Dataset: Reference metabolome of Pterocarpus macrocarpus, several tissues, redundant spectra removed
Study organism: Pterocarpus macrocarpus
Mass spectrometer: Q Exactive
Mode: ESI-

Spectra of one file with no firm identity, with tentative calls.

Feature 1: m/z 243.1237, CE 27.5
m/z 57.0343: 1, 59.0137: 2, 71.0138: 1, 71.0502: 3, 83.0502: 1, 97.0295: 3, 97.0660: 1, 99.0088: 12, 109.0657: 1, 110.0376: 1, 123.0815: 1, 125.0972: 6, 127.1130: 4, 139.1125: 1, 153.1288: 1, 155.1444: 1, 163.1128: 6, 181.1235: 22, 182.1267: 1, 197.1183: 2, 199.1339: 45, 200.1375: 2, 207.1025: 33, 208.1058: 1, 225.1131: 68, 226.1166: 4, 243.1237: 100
Tentatively 4-Oxododecanedioic acid, O=C(O)CCCCCCCC(=O)CCC(=O)O (C12H20O5, [M-H]-). Estimated probability 0.69.
Fragment ions: 71.0502 C4H7O-; 97.0295 C5H5O2-; 99.0088 C4H3O3-; 125.0972 C8H13O-; 127.1130 C8H15O-; 163.1128 C11H15O-; 181.1235 C11H17O2-; 199.1339 C11H19O3-; 207.1025 C12H15O3-; 225.1131 C12H17O4-; 243.1237 precursor
Possible structures for C12H20O5 [M-H]- (probability): 4-Oxododecanedioic acid, O=C(O)CCCCCCCC(=O)CCC(=O)O (69%); 2,3,5,5-tetramethyl-4-oxooctanedioic acid, CC(C(=O)O)C(C)C(=O)C(C)(C)CCC(=O)O (4%); other (27%)

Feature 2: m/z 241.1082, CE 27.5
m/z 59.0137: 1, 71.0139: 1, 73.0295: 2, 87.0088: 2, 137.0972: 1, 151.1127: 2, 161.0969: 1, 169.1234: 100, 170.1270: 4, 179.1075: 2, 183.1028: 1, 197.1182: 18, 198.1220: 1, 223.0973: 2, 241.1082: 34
A weak lead: FA 12:3;O3, C12H18O5, [M-H]-. Estimated probability 0.76.
Fragment ions: 169.1234 C10H17O2-; 197.1182 C11H17O3-; 241.1082 precursor

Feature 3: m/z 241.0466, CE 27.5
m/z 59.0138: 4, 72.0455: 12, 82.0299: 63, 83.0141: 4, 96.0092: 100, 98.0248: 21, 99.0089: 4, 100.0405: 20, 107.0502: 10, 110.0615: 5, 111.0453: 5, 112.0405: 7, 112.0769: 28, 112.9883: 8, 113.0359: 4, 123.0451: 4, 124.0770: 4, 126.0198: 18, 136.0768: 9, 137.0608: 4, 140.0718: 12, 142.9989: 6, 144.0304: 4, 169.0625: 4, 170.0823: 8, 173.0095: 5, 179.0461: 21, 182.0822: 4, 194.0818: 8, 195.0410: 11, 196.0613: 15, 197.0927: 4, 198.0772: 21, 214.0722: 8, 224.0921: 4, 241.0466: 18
Ion formula probably C9H9N2O6-. Estimated probability 0.78.
Fragment ions: 72.0455 C3H6NO-; 82.0299 C4H4NO-; 83.0141 C4H3O2-; 96.0092 C4H2NO2-; 98.0248 C4H4NO2-; 99.0089 C4H3O3-; 100.0405 C4H6NO2-; 107.0502 C7H7O-; 110.0615 C6H8NO-; 111.0453 C6H7O2-; 112.0405 C5H6NO2-; 112.9883 C4HO4-; 113.0359 C4H5N2O2-; 126.0198 C5H4NO3-; 142.9989 C5H3O5-; 173.0095 C6H5O6-; 179.0461 C8H7N2O3-; 195.0410 C8H7N2O4-; 241.0466 precursor

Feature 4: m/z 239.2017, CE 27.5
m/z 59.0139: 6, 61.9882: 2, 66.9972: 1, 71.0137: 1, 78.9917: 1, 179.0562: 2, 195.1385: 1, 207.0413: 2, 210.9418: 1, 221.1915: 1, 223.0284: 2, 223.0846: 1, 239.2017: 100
Ion formula C15H27O2-; adduct and structure open.

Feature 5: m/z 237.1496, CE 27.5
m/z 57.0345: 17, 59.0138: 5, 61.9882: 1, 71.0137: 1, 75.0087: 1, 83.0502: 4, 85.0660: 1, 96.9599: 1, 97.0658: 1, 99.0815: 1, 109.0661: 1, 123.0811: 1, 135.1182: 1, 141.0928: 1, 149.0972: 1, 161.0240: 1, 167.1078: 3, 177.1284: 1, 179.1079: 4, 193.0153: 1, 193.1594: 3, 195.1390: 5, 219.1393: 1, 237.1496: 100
A weak lead: FA 14:3;O, C14H22O3, [M-H]-. Estimated probability 0.51.
Fragment ions: 57.0345 C3H5O-; 59.0138 C2H3O2-; 83.0502 C5H7O-; 85.0660 C5H9O-; 109.0661 C7H9O-; 149.0972 C10H13O-; 167.1078 C10H15O2-; 177.1284 C12H17O-; 179.1079 C11H15O2-; 193.1594 C13H21O-; 195.1390 C12H19O2-; 219.1393 C14H19O2-; 237.1496 precursor

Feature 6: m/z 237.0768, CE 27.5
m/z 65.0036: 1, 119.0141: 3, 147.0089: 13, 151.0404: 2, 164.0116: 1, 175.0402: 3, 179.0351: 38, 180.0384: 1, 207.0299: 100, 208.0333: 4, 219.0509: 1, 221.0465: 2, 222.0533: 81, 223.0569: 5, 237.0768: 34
Likely Methyl sinapate, COC(=O)C=Cc1cc(OC)c(O)c(OC)c1 or a close isomer (C12H14O5, [M-H]-). Estimated probability 0.74.
Fragment ions: 179.0351 C9H7O4-; 207.0299 C10H7O5-; 222.0533 C11H10O5-•; 237.0768 precursor
Possible structures for C12H14O5 [M-H]- (probability): Methyl sinapate, COC(=O)C=Cc1cc(OC)c(O)c(OC)c1 (35%); other (65%)

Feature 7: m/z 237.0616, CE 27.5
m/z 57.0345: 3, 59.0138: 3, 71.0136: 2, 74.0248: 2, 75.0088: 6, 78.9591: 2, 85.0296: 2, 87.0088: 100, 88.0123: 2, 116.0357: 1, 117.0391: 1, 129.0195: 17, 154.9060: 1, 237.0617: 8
Tentatively O=C(O)C(=O)CC(O)C(O)C(O)C(O)CO (C8H14O8, [M-H]-). Estimated probability 0.52.
Fragment ions: 75.0088 C2H3O3-; 87.0088 C3H3O3-; 129.0195 C5H5O4-; 237.0617 precursor
Possible structures for C8H14O8 [M-H]- (probability): O=C(O)C(=O)CC(O)C(O)C(O)C(O)CO (52%); 3-Deoxy-manno-oct-2-ulosonic acid, O=C(O)C1(O)CC(O)C(O)C(C(O)CO)O1 (26%); other (22%)

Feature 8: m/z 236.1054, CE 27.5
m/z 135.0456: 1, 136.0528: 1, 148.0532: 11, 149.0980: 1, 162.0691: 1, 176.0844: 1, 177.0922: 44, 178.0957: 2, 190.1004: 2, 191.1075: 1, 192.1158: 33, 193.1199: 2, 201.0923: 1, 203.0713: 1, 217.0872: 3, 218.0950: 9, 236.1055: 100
Losses from the precursor: H2O to 218.0950, CO2 to 192.1158.

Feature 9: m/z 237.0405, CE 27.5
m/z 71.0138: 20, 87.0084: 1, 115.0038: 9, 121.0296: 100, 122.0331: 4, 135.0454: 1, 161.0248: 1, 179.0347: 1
Tentatively 2-(benzoyloxy)butanedioic acid, O=C(O)CC(OC(=O)c1ccccc1)C(=O)O (C11H10O6, [M-H]-). Likely class: Benzene and substituted derivatives. Estimated probability 0.70.
Fragment ions: 71.0138 C3H3O2-; 115.0038 C4H3O4-; 121.0296 C7H5O2-
Possible structures for C11H10O6 [M-H]- (probability): 2-(benzoyloxy)butanedioic acid, O=C(O)CC(OC(=O)c1ccccc1)C(=O)O (70%); other (30%)

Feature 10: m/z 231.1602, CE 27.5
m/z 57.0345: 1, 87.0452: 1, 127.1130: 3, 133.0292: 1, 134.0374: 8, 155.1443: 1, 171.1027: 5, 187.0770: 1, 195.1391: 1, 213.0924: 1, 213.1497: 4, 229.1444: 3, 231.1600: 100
Ion C12H23O4-, likely [M-H]- of C12H24O4; structure open. Estimated probability 0.95.
Fragment ions: 57.0345 C3H5O-; 87.0452 C4H7O2-; 127.1130 C8H15O-; 155.1443 C10H19O-; 171.1027 C9H15O3-; 195.1391 C12H19O2-; 213.1497 C12H21O3-; 231.1600 precursor
Possible structures for C12H24O4 [M-H]- (probability): 9,10-dihydroxydodecanoic acid, CCC(O)C(O)CCCCCCCC(=O)O (22%); O=C(O)CCCCCCCC(O)CCCO (in silico) (13%); 9,11-dihydroxydodecanoic acid, CC(O)CC(O)CCCCCCCC(=O)O (8%); other (57%)

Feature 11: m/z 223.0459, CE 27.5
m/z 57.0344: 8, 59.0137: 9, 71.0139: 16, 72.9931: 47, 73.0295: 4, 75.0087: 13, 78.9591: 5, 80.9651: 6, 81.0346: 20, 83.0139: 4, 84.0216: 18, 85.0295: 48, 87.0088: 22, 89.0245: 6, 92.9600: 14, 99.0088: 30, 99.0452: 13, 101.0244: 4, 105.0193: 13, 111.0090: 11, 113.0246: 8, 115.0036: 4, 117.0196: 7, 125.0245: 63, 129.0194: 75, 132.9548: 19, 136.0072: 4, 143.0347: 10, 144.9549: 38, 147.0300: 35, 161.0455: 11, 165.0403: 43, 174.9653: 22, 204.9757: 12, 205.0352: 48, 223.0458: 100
Ion formula probably C7H11O8-. This spectrum alone may not be enough to confirm it. Estimated probability 0.61.
Fragment ions: 57.0344 C3H5O-; 59.0137 C2H3O2-; 71.0139 C3H3O2-; 72.9931 C2HO3-; 73.0295 C3H5O2-; 75.0087 C2H3O3-; 81.0346 C5H5O-; 83.0139 C4H3O2-; 85.0295 C4H5O2-; 87.0088 C3H3O3-; 89.0245 C3H5O3-; 99.0088 C4H3O3-; 99.0452 C5H7O2-; 101.0244 C4H5O3-; 105.0193 C3H5O4-; 111.0090 C5H3O3-; 113.0246 C5H5O3-; 115.0036 C4H3O4-; 117.0196 C4H5O4-; 125.0245 C6H5O3-; 129.0194 C5H5O4-; 143.0347 C6H7O4-; 147.0300 C5H7O5-; 161.0455 C6H9O5-; 165.0403 C5H9O6-; 205.0352 C7H9O7-; 223.0458 precursor
Possible structures for C7H12O8 [M-H]- (probability): 2,3,5-trihydroxy-4-methoxyhexanedioic acid, COC(C(O)C(=O)O)C(O)C(O)C(=O)O (21%); other (79%)

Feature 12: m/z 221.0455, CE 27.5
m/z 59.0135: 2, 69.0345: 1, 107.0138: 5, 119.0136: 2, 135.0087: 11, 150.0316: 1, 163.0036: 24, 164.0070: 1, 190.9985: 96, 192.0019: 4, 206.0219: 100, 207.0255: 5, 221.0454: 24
Tentatively Isofraxidin, COc1cc2ccc(=O)oc2c(OC)c1O or a related isomer (C11H10O5, [M-H]-). Likely class: Coumarins and derivatives. Estimated probability 0.63.
Fragment ions: 206.0219 C10H6O5-•; 221.0454 precursor
Possible structures for C11H10O5 [M-H]- (probability): Isofraxidin, COc1cc2ccc(=O)oc2c(OC)c1O (17%); Fraxidin, COc1cc2ccc(=O)oc2c(O)c1OC (11%); 7-hydroxy-4,8-dimethoxychromen-2-one, COc1cc(=O)oc2c(OC)c(O)ccc12 (3%); Umckalin, COc1c(O)cc2oc(=O)ccc2c1OC (3%); other (66%)

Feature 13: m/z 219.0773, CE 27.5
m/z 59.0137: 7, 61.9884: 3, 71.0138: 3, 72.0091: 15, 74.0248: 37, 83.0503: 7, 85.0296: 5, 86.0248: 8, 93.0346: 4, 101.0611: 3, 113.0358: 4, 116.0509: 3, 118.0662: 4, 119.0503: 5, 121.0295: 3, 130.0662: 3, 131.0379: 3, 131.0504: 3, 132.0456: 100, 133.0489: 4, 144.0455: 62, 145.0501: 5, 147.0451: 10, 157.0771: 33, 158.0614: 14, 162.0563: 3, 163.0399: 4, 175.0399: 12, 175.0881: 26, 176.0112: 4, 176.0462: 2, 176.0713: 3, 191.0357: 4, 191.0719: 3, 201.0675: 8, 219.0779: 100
Tentatively Oxindolylalanine, NC(CC1C(=O)Nc2ccccc21)C(=O)O (C11H12N2O3, [M-H]-). Likely class: Indoles and derivatives. Estimated probability 0.56.
Fragment ions: 59.0137 C2H3O2-; 72.0091 C2H2NO2-; 74.0248 C2H4NO2-; 83.0503 C5H7O-; 85.0296 C4H5O2-; 86.0248 C3H4NO2-; 93.0346 C6H5O-; 118.0662 C8H8N-; 119.0503 C8H7O-; 132.0456 C8H6NO-; 144.0455 C9H6NO-; 147.0451 C9H7O2-; 157.0771 C10H9N2-; 158.0614 C10H8NO-; 175.0399 C10H7O3-; 175.0881 C10H11N2O-; 201.0675 C11H9N2O2-; 219.0779 precursor
Possible structures for C11H12N2O3 [M-H]- (probability): Oxindolylalanine, NC(CC1C(=O)Nc2ccccc21)C(=O)O (56%); 2-amino-3-(3-hydroxyindol-3-yl)propanoic acid, NC(CC1(O)C=Nc2ccccc21)C(=O)O (4%); O=C(O)C1CC2c3ccccc3NOC2N1 (3%); other (37%)

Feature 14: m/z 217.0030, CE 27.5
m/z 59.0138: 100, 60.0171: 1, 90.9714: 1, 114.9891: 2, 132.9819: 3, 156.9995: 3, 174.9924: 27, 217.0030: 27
Losses from the precursor: C2H2O to 174.9924. By mass alone: 59.0138 C2H3O2-.

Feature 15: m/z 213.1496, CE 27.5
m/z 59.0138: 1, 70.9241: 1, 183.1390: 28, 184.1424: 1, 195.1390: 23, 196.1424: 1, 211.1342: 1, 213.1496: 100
Ion C12H21O3-, likely [M-H]- of C12H22O3; structure open. Estimated probability 1.00.
Fragment ions: 183.1390 C11H19O2-; 195.1390 C12H19O2-; 213.1496 precursor

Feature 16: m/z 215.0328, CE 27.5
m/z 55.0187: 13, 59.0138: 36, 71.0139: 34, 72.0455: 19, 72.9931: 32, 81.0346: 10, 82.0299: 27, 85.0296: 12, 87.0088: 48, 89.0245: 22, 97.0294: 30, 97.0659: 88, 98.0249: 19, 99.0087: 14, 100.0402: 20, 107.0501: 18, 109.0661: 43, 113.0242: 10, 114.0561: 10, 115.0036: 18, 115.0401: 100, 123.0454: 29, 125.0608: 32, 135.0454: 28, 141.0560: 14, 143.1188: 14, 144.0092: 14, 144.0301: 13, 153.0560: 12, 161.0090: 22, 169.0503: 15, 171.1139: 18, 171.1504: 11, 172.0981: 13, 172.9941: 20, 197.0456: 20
By mass alone: 123.0454 C7H7O2-, 115.0401 C5H7O3-, 115.0036 C4H3O4-, 107.0501 C7H7O-, 99.0087 C4H3O3-, 98.0249 C4H4NO2-, 97.0294 C5H5O2-, 89.0245 C3H5O3-, 87.0088 C3H3O3-, 85.0296 C4H5O2-, 82.0299 C4H4NO-, 81.0346 C5H5O-, 72.9931 C2HO3-, 72.0455 C3H6NO-, 71.0139 C3H3O2-, 59.0138 C2H3O2-, 55.0187 C3H3O-.
